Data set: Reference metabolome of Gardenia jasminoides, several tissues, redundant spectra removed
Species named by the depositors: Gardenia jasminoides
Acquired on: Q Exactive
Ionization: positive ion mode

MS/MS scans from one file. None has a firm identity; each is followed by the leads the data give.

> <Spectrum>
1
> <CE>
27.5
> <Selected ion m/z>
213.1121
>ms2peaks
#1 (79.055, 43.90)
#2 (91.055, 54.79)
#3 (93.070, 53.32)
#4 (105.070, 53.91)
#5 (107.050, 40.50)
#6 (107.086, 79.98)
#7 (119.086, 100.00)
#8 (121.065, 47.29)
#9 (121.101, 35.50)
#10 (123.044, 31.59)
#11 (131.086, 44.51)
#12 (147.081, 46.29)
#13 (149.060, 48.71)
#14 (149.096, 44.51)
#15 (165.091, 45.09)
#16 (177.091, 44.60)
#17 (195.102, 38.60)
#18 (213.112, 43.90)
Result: Precursor loses H2O to 195.102, 2 H2O to 177.091, CH2O2 + H2O to 149.096. Fragments with one fitting formula: 149.096 C10H13O+, 123.044 C7H7O2+, 121.101 C9H13+, 121.065 C8H9O+, 119.086 C9H11+, 107.086 C8H11+, 107.050 C7H7O+, 105.070 C8H9+, 93.070 C7H9+, 91.055 C7H7+. Possible markers: 91.055 (benzyl or tropylium). No confident formula. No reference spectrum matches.

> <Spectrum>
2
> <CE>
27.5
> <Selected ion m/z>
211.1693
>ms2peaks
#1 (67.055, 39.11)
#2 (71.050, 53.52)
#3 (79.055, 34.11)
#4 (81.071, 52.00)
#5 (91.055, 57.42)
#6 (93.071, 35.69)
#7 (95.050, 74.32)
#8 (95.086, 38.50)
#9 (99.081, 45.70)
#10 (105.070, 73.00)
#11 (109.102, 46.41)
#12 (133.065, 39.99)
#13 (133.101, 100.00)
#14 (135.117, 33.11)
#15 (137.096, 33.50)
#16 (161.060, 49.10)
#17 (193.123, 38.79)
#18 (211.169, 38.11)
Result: Ion C13H23O2+, likely [M+H]+ of C13H22O2; structure open.
Fragment ions: 211.169 precursor; 137.096 C9H13O+ (C4H10O lost); 135.117 C10H15+ (C3H8O2 lost); 133.101 C10H13+ (C3H10O2 lost); 109.102 C8H13+; 105.070 C8H9+; 99.081 C6H11O+; 95.086 C7H11+; 95.050 C6H7O+; 93.071 C7H9+; 91.055 C7H7+; 81.071 C6H9+; 79.055 C6H7+; 71.050 C4H7O+; 67.055 C5H7+

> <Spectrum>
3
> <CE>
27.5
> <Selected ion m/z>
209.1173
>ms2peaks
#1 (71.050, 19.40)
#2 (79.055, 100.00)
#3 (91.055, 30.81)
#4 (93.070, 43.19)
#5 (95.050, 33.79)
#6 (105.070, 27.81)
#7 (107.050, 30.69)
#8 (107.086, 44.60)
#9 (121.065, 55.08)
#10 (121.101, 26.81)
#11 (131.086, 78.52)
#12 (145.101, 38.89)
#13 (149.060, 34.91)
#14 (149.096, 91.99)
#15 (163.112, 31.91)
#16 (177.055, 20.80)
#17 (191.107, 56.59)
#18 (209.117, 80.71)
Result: Tentatively 12-hydroxyjasmonic acid, O=C(O)CC1CCC(=O)C1CC=CCCO or a related isomer (C12H18O4, [M+H-H2O]+).
Ranked candidates for C12H18O4 [M+H-H2O]+: 12-hydroxyjasmonic acid, O=C(O)CC1CCC(=O)C1CC=CCCO 22%; 4'-hydroxyjasmonic acid, CC(O)C=CCC1C(=O)CCC1CC(=O)O 6%; something else 72%
Fragment ions: 209.117 precursor; 191.107 C12H15O2+ (H2O lost); 163.112 C11H15O+ (CH2O2 lost); 149.096 C10H13O+ (C2H4O2 lost); 149.060 C9H9O2+ (C3H8O lost); 145.101 C11H13+ (CH2O2 + H2O lost); 131.086 C10H11+ (C2H6O3 lost); 121.101 C9H13+ (C3H4O3 lost); 121.065 C8H9O+ (C4H8O2 lost); 107.086 C8H11+; 107.050 C7H7O+; 105.070 C8H9+; 95.050 C6H7O+; 93.070 C7H9+; 91.055 C7H7+; 79.055 C6H7+; 71.050 C4H7O+

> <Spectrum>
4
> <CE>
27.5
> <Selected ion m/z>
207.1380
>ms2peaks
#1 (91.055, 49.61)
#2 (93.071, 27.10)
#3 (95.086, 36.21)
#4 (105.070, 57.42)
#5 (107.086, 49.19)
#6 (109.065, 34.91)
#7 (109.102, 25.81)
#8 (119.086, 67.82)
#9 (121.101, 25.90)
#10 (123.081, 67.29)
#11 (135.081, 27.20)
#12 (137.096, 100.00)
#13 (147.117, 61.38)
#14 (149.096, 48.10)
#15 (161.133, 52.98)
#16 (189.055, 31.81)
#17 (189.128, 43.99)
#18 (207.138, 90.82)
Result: Tentative composition C13H19O2+. This spectrum alone may not be enough to confirm it.
Fragment ions: 207.138 precursor; 189.128 C13H17O+ (H2O lost); 161.133 C12H17+ (CH2O2 lost); 149.096 C10H13O+ (C3H6O lost); 147.117 C11H15+ (C2H4O2 lost); 137.096 C9H13O+ (C4H6O lost); 135.081 C9H11O+ (C4H8O lost); 123.081 C8H11O+ (C5H8O lost); 121.101 C9H13+ (C4H6O2 lost); 119.086 C9H11+ (C4H8O2 lost); 109.102 C8H13+ (C5H6O2 lost); 109.065 C7H9O+ (C6H10O lost); 107.086 C8H11+; 105.070 C8H9+; 95.086 C7H11+; 93.071 C7H9+; 91.055 C7H7+

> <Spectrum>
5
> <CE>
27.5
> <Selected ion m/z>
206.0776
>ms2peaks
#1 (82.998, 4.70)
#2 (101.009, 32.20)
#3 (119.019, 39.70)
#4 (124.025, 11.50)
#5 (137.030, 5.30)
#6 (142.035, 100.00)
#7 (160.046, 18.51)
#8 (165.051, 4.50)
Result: Likely magnesium adduct ion: MgC8H12N3O2+.

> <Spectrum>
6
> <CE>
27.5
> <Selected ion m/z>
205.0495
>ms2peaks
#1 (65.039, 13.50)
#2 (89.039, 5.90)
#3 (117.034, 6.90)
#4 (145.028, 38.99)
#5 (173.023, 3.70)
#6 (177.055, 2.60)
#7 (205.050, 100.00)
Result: Ion C11H9O4+, likely [M+H]+ of C11H8O4; structure open.
Ranked candidates for C11H8O4 [M+H]+: Cerbinal, COC(=O)c1cocc2c(C=O)ccc1-2 25%; methyl 1-oxoisochromene-4-carboxylate, COC(=O)c1coc(=O)c2ccccc12 12%; methyl 2-oxochromene-5-carboxylate, COC(=O)c1cccc2oc(=O)ccc12 5%; methyl 5-formyl-1-benzofuran-7-carboxylate, COC(=O)c1cc(C=O)cc2ccoc12 4%; something else 54%
Fragment ions: 205.050 precursor; 177.055 C10H9O3+ (CO lost); 145.028 C9H5O2+ (C2H4O2 lost); 117.034 C8H5O+ (C3H4O3 lost); 89.039 C7H5+; 65.039 C5H5+

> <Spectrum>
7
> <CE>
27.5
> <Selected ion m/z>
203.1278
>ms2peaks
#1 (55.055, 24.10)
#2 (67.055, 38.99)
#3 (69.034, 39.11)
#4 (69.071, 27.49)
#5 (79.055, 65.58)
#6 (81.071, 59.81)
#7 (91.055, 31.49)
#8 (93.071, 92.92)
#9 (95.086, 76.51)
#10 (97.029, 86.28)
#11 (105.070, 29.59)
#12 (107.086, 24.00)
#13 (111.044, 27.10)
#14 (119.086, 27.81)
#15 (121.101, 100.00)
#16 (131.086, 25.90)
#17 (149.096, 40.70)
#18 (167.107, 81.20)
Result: Precursor loses 2 H2O to 167.107, 3 H2O to 149.096. Fragments with one fitting formula: 95.086 C7H11+, 81.071 C6H9+. No confident formula. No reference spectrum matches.

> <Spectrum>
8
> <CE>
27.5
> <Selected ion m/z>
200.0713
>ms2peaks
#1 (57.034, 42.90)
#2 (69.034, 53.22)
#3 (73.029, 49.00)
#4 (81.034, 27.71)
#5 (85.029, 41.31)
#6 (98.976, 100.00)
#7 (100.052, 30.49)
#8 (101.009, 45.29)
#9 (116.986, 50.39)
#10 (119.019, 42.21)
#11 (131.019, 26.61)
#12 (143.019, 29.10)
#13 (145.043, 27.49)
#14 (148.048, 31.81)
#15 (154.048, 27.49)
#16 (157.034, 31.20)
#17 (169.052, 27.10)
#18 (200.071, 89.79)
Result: No confident formula. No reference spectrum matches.
